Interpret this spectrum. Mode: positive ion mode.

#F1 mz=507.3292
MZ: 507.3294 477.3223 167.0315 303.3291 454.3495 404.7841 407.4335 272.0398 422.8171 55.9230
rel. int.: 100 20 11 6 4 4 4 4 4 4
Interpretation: Tentative composition C27H48NaO7+. A better scan would help confirm this. It comes off at 6.3 min.

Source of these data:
Listed for the study as a whole: Botrytis cinerea, Bacillus subtilis
Mass spectrometer: Q Exactive HF
Preparation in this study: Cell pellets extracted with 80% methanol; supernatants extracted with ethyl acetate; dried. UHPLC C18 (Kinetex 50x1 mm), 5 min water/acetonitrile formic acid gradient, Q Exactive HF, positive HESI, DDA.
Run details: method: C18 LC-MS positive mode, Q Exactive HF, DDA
Study: Botrytis-Bacillus - Interaction
